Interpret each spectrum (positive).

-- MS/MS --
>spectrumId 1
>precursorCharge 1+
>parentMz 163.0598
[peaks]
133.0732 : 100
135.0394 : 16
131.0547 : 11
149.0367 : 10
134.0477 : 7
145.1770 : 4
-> Ion formula probably C6H11O5+. A better scan would help confirm this. Much of the strong signal is not assigned to this ion. Retention 639 s.

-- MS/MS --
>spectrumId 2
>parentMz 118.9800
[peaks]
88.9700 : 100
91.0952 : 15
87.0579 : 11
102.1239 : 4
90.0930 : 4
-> Reads as inorganic or metal-containing ion. A better scan would help confirm this. Retention 639 s.

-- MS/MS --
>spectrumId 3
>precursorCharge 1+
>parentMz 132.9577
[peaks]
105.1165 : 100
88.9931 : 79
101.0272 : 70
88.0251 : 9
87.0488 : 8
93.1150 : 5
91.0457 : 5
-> Reads as inorganic or metal-containing ion. A better scan would help confirm this. Retention 639 s.

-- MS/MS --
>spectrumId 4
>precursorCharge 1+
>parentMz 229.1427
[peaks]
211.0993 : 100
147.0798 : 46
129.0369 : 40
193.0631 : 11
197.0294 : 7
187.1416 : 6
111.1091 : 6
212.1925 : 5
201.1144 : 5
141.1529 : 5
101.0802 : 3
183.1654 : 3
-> Ion formula probably C12H21O4+. A better scan would help confirm this. Much of the strong signal is not assigned to this ion. Retention 639 s.

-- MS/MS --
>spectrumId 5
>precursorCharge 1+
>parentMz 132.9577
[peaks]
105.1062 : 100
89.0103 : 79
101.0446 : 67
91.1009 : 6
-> Reads as inorganic or metal-containing ion. A better scan would help confirm this. Retention 640 s.

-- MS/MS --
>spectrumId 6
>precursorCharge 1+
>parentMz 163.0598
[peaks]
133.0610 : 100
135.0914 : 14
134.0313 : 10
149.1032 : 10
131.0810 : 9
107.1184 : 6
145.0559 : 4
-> Ion formula probably C6H11O5+. A better scan would help confirm this. Much of the strong signal is not assigned to this ion. Retention 640 s.

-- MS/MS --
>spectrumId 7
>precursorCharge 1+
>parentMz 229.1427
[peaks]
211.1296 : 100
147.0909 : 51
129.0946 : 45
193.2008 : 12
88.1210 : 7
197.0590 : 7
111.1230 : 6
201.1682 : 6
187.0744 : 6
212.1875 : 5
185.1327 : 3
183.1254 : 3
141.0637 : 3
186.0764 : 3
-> Ion formula probably C12H21O4+. Much of the strong signal is not assigned to this ion. Retention 640 s.

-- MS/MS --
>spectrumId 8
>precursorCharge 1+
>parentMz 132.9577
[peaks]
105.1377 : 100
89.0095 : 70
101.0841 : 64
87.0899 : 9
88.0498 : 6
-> Reads as inorganic or metal-containing ion. A better scan would help confirm this. Retention 641 s.

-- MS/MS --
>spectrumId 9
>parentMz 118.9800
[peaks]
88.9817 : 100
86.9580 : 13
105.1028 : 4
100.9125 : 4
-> Reads as inorganic or metal-containing ion. Retention 641 s.

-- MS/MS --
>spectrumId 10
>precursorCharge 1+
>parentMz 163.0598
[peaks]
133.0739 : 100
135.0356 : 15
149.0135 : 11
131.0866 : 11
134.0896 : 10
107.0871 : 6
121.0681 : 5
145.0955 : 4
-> Ion formula probably C6H11O5+. A better scan would help confirm this. Much of the strong signal is not assigned to this ion. Retention 641 s.

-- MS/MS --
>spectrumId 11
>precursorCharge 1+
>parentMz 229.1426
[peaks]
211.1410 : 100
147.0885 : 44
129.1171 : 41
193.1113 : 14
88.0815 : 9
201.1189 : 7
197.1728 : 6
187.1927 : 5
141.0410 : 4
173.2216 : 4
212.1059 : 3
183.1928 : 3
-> Ion formula probably C12H21O4+. A better scan would help confirm this. Much of the strong signal is not assigned to this ion. Retention 641 s.

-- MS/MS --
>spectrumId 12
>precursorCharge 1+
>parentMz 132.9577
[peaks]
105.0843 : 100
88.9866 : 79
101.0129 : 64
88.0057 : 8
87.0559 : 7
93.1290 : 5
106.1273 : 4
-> Reads as inorganic or metal-containing ion. A better scan would help confirm this. Retention 642 s.

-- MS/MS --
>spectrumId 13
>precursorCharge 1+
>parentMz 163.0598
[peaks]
133.0501 : 100 = C5H9O4+ (CH2O lost)
149.0341 : 11
131.0664 : 11
135.0450 : 11
134.0149 : 9
107.0870 : 7
121.1636 : 5
-> Ion formula probably C6H11O5+. Retention 642 s.

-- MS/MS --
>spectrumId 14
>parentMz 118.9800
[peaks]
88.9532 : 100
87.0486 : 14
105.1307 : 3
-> Reads as inorganic or metal-containing ion. Retention 642 s.

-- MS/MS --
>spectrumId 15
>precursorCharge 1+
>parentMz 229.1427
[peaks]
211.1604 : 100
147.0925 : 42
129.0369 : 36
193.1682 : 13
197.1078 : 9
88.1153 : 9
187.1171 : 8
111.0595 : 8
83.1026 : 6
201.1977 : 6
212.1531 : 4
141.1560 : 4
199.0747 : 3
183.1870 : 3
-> Ion formula probably C12H21O4+. A better scan would help confirm this. Much of the strong signal is not assigned to this ion. Retention 642 s.

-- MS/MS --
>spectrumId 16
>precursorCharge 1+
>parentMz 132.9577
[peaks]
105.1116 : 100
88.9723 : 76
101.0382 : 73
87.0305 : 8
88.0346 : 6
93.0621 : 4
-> Reads as inorganic or metal-containing ion. A better scan would help confirm this. Retention 643 s.

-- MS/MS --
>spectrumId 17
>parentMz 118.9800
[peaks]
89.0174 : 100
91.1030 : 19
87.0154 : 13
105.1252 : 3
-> Reads as inorganic or metal-containing ion. A better scan would help confirm this. Retention 643 s.

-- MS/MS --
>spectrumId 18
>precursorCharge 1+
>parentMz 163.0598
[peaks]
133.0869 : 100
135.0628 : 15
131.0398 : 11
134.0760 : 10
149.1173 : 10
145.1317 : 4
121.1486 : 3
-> Ion formula probably C6H11O5+. A better scan would help confirm this. Much of the strong signal is not assigned to this ion. Retention 643 s.

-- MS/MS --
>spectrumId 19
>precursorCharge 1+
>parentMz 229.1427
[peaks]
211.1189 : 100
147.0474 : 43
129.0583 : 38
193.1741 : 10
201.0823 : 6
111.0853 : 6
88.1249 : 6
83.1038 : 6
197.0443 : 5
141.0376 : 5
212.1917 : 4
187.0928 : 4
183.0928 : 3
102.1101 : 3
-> Ion formula probably C12H21O4+. A better scan would help confirm this. Much of the strong signal is not assigned to this ion. Retention 643 s.

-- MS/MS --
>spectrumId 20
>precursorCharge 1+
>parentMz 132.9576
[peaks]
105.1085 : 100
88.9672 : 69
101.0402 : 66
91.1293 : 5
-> Reads as inorganic or metal-containing ion. A better scan would help confirm this. Retention 644 s.

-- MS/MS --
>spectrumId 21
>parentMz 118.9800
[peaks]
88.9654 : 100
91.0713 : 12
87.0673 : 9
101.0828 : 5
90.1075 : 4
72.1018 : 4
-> Reads as inorganic or metal-containing ion. A better scan would help confirm this. Retention 644 s.

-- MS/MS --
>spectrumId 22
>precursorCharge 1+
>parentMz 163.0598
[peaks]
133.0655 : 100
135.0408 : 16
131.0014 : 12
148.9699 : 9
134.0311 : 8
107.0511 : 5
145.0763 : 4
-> Ion formula probably C6H11O5+. A better scan would help confirm this. Much of the strong signal is not assigned to this ion. Retention 644 s.

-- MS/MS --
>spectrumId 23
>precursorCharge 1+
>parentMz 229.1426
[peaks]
211.1318 : 100 = C12H19O3+ (H2O lost)
147.0675 : 45
129.0482 : 35
193.1250 : 10
197.0546 : 6
111.0368 : 5
187.1423 : 5
201.0868 : 5
183.1744 : 4
83.1142 : 4
212.1650 : 4
141.0758 : 4
185.1475 : 3
-> Ion formula probably C12H21O4+. A better scan would help confirm this. Retention 644 s.

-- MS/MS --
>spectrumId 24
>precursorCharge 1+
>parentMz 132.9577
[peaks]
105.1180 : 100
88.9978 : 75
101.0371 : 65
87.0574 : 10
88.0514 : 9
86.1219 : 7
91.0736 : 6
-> Reads as inorganic or metal-containing ion. A better scan would help confirm this. Retention 645 s.

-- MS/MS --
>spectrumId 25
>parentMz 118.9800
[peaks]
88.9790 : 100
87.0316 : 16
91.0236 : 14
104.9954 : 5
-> Reads as inorganic or metal-containing ion. A better scan would help confirm this. Retention 645 s.

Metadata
Organism or sample type: Homo sapiens
Instrument: LTQ Orbitrap Velos (Thermo Scientific)
Sample metadata: material: maternal plasma
Study: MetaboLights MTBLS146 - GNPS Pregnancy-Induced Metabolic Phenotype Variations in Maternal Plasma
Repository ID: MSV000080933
